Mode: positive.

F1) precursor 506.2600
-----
(56.050 | 3.1)
(57.913 | 2.3)
(70.065 | 53.7) "C4H8N+"
(72.081 | 33.7) "C4H10N+"
(84.044 | 4.5) "C4H6NO+"
(84.081 | 17.6) "C5H10N+"
(86.096 | 100.0) "C5H12N+"
(87.055 | 3.6)
(87.100 | 4.0)
(88.039 | 3.0)
(104.052 | 2.9)
(110.071 | 18.6)
(116.071 | 6.7) "C5H10NO2+"
(120.081 | 24.3) "C8H10N+"
(129.102 | 17.8)
(130.086 | 3.8)
(136.076 | 18.3) "C8H10NO+"
(141.102 | 4.0)
(143.117 | 4.2)
(171.113 | 3.7)
(201.124 | 3.2)
(228.135 | 5.4)
(259.886 | 3.3)
(468.982 | 3.4)
(506.262 | 59.4) "C20H44NO11S+ precursor"
-----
Best ion formula, uncertain: C20H44NO11S+. Another ion of the same compound would help confirm this. RT = 198 s

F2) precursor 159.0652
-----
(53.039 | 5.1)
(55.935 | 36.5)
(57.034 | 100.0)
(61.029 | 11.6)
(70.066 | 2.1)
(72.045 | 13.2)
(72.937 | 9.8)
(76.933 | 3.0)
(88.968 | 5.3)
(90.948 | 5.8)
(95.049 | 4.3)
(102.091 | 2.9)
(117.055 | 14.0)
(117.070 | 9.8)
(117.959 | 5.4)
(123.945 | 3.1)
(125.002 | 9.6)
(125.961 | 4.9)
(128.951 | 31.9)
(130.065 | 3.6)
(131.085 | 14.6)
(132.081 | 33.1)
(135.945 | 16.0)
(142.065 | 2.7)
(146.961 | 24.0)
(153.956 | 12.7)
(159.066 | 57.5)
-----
Best ion formula, uncertain: C7H11O4+. RT = 198 s

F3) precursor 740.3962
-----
(56.050 | 5.8) "C3H6N+"
(60.045 | 4.9) "C2H6NO+"
(70.066 | 66.2) "C4H8N+"
(72.081 | 40.2) "C4H10N+"
(74.060 | 5.7) "C3H8NO+"
(84.045 | 9.8) "C4H6NO+"
(84.081 | 11.3) "C5H10N+"
(86.097 | 100.0) "C5H12N+"
(101.071 | 7.1) "C4H9N2O+"
(102.055 | 5.6) "C4H8NO2+"
(110.071 | 21.7) "C5H8N3+"
(120.081 | 34.4) "C8H10N+"
(129.102 | 7.8) "C6H13N2O+"
(136.075 | 35.0) "C8H10NO+"
(159.077 | 6.6) "C6H11N2O3+"
(159.092 | 6.2) "C10H11N2+"
(201.123 | 30.1) "C9H17N2O3+"
(229.120 | 5.2)
(425.216 | 21.0)
(543.392 | 5.3)
(575.036 | 4.8)
(637.365 | 6.9)
(740.400 | 48.9) "C35H55N7NaO9+ precursor"
-----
Best ion formula, uncertain: C35H55N7NaO9+. Another ion of the same compound would help confirm this. RT = 198 s

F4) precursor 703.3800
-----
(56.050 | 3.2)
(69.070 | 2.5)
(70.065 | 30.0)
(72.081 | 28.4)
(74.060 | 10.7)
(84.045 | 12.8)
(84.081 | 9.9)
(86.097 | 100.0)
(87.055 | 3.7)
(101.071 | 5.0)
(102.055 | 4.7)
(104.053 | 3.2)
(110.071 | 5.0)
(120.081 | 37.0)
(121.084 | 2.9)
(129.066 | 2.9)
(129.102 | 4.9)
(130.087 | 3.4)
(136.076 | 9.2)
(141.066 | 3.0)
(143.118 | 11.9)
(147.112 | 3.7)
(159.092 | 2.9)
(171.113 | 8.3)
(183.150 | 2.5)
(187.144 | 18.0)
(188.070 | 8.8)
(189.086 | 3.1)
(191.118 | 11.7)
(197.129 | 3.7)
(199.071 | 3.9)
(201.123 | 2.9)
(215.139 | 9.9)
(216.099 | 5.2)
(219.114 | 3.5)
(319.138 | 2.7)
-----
Fragments with one fitting formula: 171.113 C8H15N2O2+, 143.118 C7H15N2O+, 136.076 C8H10NO+, 120.081 C8H10N+, 110.071 C5H8N3+, 86.097 C5H12N+, 84.081 C5H10N+, 84.045 C4H6NO+, 74.060 C3H8NO+, 72.081 C4H10N+, 70.065 C4H8N+. Formula candidates: C37H55N2O11+ 0.13. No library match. RT = 198 s

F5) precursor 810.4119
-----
(56.050 | 6.1) "C3H6N+"
(70.065 | 51.1) "C4H8N+"
(72.081 | 100.0) "C4H10N+"
(84.044 | 7.4) "C4H6NO+"
(84.081 | 8.4) "C5H10N+"
(86.097 | 64.0) "C5H12N+"
(87.099 | 4.4)
(97.041 | 4.6)
(101.071 | 5.4) "C4H9N2O+"
(104.053 | 26.4)
(110.071 | 7.5) "C5H8N3+"
(120.081 | 20.7) "C8H10N+"
(129.102 | 7.8) "C6H13N2O+"
(155.081 | 6.7) "C7H11N2O2+"
(157.098 | 5.5)
(171.150 | 26.9) "C9H19N2O+"
(185.127 | 4.6)
(187.090 | 4.5)
(199.144 | 27.5) "C10H19N2O2+"
(201.123 | 29.3) "C9H17N2O3+"
(203.085 | 8.0) "C16H11+"
(215.104 | 4.3)
(229.118 | 21.2)
(241.027 | 5.5)
(245.132 | 6.6)
(269.959 | 4.8)
(314.170 | 52.6)
(328.184 | 5.6)
(360.157 | 7.0)
(374.884 | 4.9)
(399.263 | 10.0)
(427.253 | 10.8)
(650.384 | 4.9)
-----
Likely formula C37H57N9O10 ([M+Na]+, ion C37H57N9NaO10+). Another ion of the same compound would help confirm this. RT = 199 s

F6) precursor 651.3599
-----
(70.065 | 24.3) "C4H8N+"
(72.081 | 11.5) "C4H10N+"
(86.096 | 64.4) "C5H12N+"
(116.071 | 50.4) "C5H10NO2+"
(120.081 | 25.8) "C8H10N+"
(164.107 | 14.1) "C10H14NO+"
(194.117 | 16.6) "C11H16NO2+"
(198.092 | 16.8) "C13H12NO+"
(210.091 | 8.9) "C14H12NO+"
(212.128 | 46.0) "C11H18NO3+"
(228.102 | 29.9) "C14H14NO2+"
(229.155 | 28.0) "C11H21N2O3+"
(230.117 | 5.9) "C14H16NO2+"
(230.139 | 17.0) "C11H20NO4+"
(233.165 | 23.4) "C14H21N2O+"
(246.113 | 15.0) "C14H16NO3+"
(261.160 | 19.3) "C15H21N2O2+"
(264.123 | 77.6) "C14H18NO4+"
(282.133 | 12.3) "C14H20NO5+"
(311.175 | 99.6) "C19H23N2O2+"
(312.177 | 7.4)
(323.175 | 10.1) "C20H23N2O2+"
(339.170 | 40.5) "C20H23N2O3+"
(341.186 | 100.0) "C20H25N2O3+"
(342.189 | 9.5)
(351.170 | 15.0) "C21H23N2O3+"
(359.197 | 76.9) "C20H27N2O4+"
(360.201 | 7.6)
(369.181 | 51.7) "C21H25N2O4+"
(370.184 | 6.5)
(377.207 | 19.7) "C20H29N2O5+"
(387.191 | 37.1) "C21H27N2O5+"
(405.202 | 10.9) "C21H29N2O6+"
(452.254 | 26.2) "C28H36O5+•"
(482.265 | 27.3) "C29H38O6+•"
(500.277 | 11.1)
-----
Best ion formula, uncertain: C32H51N4O10+. RT = 200 s

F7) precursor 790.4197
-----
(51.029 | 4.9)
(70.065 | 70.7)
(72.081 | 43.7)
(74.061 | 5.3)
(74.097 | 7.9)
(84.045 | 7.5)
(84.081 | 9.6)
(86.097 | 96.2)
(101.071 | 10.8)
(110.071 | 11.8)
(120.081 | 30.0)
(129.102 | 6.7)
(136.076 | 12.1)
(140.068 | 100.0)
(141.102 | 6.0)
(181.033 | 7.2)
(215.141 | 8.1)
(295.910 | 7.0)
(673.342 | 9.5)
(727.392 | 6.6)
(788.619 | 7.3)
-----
Fragments with one fitting formula: 141.102 C7H13N2O+, 136.076 C8H10NO+, 129.102 C6H13N2O+, 120.081 C8H10N+, 110.071 C5H8N3+, 101.071 C4H9N2O+, 86.097 C5H12N+, 84.081 C5H10N+, 84.045 C4H6NO+, 74.097 C4H12N+, 74.061 C3H8NO+, 72.081 C4H10N+, 70.065 C4H8N+. No formula scored well. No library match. RT = 201 s

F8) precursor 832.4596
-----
(70.065 | 100.0) "C4H8N+"
(72.081 | 23.1) "C4H10N+"
(84.044 | 30.1) "C4H6NO+"
(84.081 | 10.1) "C5H10N+"
(86.096 | 75.3) "C5H12N+"
(101.071 | 29.5) "C4H9N2O+"
(102.055 | 8.9) "C4H8NO2+"
(110.071 | 12.6) "C5H8N3+"
(120.081 | 26.9) "C8H10N+"
(129.102 | 13.4) "C6H13N2O+"
(136.075 | 28.4) "C8H10NO+"
(166.087 | 15.3) "C9H12NO2+"
(183.150 | 55.4) "C10H19N2O+"
(200.139 | 12.1) "C9H18N3O2+"
(211.144 | 10.5) "C11H19N2O2+"
(250.158 | 6.5) "C18H20N+"
(325.186 | 11.4)
(339.203 | 13.8)
(355.982 | 6.4)
(377.182 | 10.0)
(477.716 | 7.5)
(521.344 | 8.1)
(798.496 | 6.6)
-----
Likely formula C39H61N9O11 ([M+H]+, ion C39H62N9O11+). A better scan would help confirm this. RT = 202 s

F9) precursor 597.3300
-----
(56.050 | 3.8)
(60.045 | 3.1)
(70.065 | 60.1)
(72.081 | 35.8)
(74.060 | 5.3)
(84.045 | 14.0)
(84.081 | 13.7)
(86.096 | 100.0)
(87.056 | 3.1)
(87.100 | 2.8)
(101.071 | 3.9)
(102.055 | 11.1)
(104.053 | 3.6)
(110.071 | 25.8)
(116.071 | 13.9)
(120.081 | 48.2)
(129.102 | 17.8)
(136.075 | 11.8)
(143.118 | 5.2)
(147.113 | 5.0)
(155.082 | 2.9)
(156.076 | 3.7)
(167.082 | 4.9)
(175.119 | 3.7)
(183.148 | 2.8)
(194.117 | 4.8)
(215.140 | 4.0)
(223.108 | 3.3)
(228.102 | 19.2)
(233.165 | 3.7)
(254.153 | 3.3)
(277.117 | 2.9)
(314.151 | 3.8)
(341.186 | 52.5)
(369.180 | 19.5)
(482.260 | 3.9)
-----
Fragments with one fitting formula: 143.118 C7H15N2O+, 129.102 C6H13N2O+, 120.081 C8H10N+, 116.071 C5H10NO2+, 110.071 C5H8N3+, 102.055 C4H8NO2+, 86.096 C5H12N+, 84.081 C5H10N+, 84.045 C4H6NO+, 74.060 C3H8NO+, 72.081 C4H10N+, 70.065 C4H8N+. No formula scored well. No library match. RT = 203 s

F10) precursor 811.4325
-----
(56.050 | 4.9) "C3H6N+"
(70.065 | 53.5) "C4H8N+"
(72.081 | 57.5) "C4H10N+"
(84.045 | 9.2) "C4H6NO+"
(84.081 | 20.8) "C5H10N+"
(86.096 | 100.0) "C5H12N+"
(87.100 | 6.0)
(102.055 | 25.0) "C4H8NO2+"
(102.081 | 5.1)
(104.941 | 4.8)
(120.081 | 22.7) "C8H10N+"
(129.102 | 28.4) "C6H13N2O+"
(136.076 | 20.8) "C8H10NO+"
(143.991 | 5.3) "C2H3NNaO5+"
(155.082 | 8.2)
(158.092 | 8.1) "C6H12N3O2+"
(165.100 | 7.1) "C7H14N2NaO+"
(173.092 | 28.3) "C7H13N2O3+"
(173.128 | 9.2) "C8H17N2O2+"
(183.111 | 5.1)
(183.149 | 4.9) "C10H19N2O+"
(201.087 | 9.0)
(201.123 | 8.1) "C9H17N2O3+"
(203.858 | 5.6)
(288.885 | 5.6)
(477.071 | 5.9) "C14H14N8NaO10+"
(496.259 | 10.9)
(660.860 | 5.9)
(811.432 | 23.5) "C38H60N8NaO10+ precursor"
-----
Likely formula C38H60N8O10 ([M+Na]+, ion C38H60N8NaO10+). Likely class: Polypeptides. Another ion of the same compound would help confirm this. RT = 205 s

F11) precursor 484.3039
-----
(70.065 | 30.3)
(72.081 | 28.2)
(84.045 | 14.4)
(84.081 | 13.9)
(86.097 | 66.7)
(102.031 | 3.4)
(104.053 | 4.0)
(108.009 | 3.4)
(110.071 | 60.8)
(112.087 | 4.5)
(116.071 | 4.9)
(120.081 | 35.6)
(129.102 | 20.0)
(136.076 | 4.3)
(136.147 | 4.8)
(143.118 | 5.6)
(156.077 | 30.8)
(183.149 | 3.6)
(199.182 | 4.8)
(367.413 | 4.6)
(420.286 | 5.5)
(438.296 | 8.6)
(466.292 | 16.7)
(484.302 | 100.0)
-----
Mass differences fit H2O to 466.292. Fragments with one fitting formula: 143.118 C7H15N2O+, 136.076 C8H10NO+, 129.102 C6H13N2O+, 120.081 C8H10N+, 116.071 C5H10NO2+, 110.071 C5H8N3+, 86.097 C5H12N+, 84.081 C5H10N+, 84.045 C4H6NO+, 72.081 C4H10N+, 70.065 C4H8N+. Formula candidates: C25H38N7O3+ 0.09. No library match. RT = 207 s

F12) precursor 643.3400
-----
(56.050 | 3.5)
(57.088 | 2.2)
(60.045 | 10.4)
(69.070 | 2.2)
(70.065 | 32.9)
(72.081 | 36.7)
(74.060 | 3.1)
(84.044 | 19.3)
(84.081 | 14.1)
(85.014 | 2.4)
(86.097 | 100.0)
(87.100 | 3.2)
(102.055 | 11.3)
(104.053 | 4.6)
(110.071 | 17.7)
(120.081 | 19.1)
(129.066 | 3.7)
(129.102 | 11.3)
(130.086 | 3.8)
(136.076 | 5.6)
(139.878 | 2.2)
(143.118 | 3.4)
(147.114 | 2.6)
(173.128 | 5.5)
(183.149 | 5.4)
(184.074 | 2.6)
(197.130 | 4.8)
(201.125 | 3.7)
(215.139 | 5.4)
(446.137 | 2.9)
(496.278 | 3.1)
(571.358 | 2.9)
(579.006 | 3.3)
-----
Fragments with one fitting formula: 129.102 C6H13N2O+, 120.081 C8H10N+, 110.071 C5H8N3+, 102.055 C4H8NO2+, 86.097 C5H12N+, 84.081 C5H10N+, 84.044 C4H6NO+, 72.081 C4H10N+, 70.065 C4H8N+, 60.045 C2H6NO+. Formula candidates: C29H52N2NaO12+ 0.14. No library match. RT = 207 s

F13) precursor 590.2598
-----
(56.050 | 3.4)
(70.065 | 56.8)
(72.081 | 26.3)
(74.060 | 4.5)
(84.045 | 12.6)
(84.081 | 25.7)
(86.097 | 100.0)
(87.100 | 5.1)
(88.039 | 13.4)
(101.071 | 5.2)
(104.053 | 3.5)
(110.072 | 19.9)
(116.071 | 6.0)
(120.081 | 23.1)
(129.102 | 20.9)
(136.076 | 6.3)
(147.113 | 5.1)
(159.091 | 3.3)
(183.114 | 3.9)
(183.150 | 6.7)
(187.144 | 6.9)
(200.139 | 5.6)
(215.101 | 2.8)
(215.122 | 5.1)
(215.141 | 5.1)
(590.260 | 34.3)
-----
Fragments with one fitting formula: 136.076 C8H10NO+, 129.102 C6H13N2O+, 120.081 C8H10N+, 116.071 C5H10NO2+, 101.071 C4H9N2O+, 88.039 C3H6NO2+, 86.097 C5H12N+, 84.081 C5H10N+, 84.045 C4H6NO+, 72.081 C4H10N+, 70.065 C4H8N+. No formula scored well. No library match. RT = 212 s

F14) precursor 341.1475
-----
(70.065 | 6.5) "C4H8N+"
(86.097 | 18.1) "C5H12N+"
(115.878 | 3.0)
(160.096 | 2.6)
(217.071 | 68.6) "C10H12NNaO3+•"
(253.087 | 3.7) "C16H13O3+ (CH9N2NaO lost)"
(269.027 | 2.8)
(341.148 | 100.0) "C17H22N2NaO4+ precursor"
-----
Best ion formula, uncertain: C17H22N2NaO4+. A better scan would help confirm this. RT = 212 s

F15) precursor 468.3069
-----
(70.065 | 9.3) "C4H8N+"
(72.081 | 21.8) "C4H10N+"
(84.044 | 3.1)
(84.081 | 8.3) "C5H10N+"
(86.097 | 29.2) "C5H12N+"
(95.060 | 2.7)
(95.104 | 1.7)
(110.071 | 79.2) "C5H8N3+"
(120.081 | 13.6) "C8H10N+"
(129.102 | 9.4) "C6H13N2O+"
(130.086 | 2.5)
(136.075 | 2.4)
(156.077 | 100.0) "C6H10N3O2+"
(183.112 | 2.0)
(344.173 | 10.1)
(468.307 | 35.4) "C24H42N3O6+ precursor"
-----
Best ion formula, uncertain: C24H42N3O6+. A better scan would help confirm this. RT = 212 s

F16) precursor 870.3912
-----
(70.065 | 46.9) "C4H8N+"
(70.099 | 4.5)
(72.081 | 11.7) "C4H10N+"
(74.060 | 9.4) "C3H8NO+"
(75.029 | 4.9)
(75.996 | 4.8)
(84.045 | 5.8) "C4H6NO+"
(86.096 | 88.9) "C5H12N+"
(101.071 | 7.1) "C4H9N2O+"
(103.885 | 5.1)
(104.052 | 6.8) "C4H10NS+"
(110.071 | 8.6) "C5H8N3+"
(120.081 | 28.8) "C8H10N+"
(129.102 | 9.2) "C6H13N2O+"
(130.086 | 6.6) "C6H12NO2+"
(136.076 | 64.7) "C8H10NO+"
(142.868 | 5.4)
(143.118 | 7.0) "C7H15N2O+"
(162.971 | 4.9)
(171.076 | 6.2) "C7H11N2O3+"
(197.128 | 6.4) "C10H17N2O2+"
(201.123 | 100.0) "C9H17N2O3+"
(215.140 | 6.0) "C10H19N2O3+"
(226.081 | 6.9)
(227.279 | 5.7)
(229.119 | 31.8)
(249.160 | 9.9) "C14H21N2O2+"
(251.102 | 9.6) "C12H15N2O4+"
(328.221 | 5.3) "C11H30N5O6+"
(366.678 | 5.4)
(380.148 | 9.3)
(402.909 | 6.0)
(521.997 | 6.3)
(541.860 | 5.9)
-----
Best ion formula, uncertain: C38H60N7O14S+. RT = 213 s

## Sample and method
Organism or sample type: Mus musculus
Acquired on: Q Exactive
Preparation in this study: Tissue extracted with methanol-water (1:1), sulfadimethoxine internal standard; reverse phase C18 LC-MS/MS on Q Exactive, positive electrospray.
Extract: methanol-water (1:1)
Method: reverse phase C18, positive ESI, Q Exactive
Project: ABX 3D Mouse Plates 1-16
Repository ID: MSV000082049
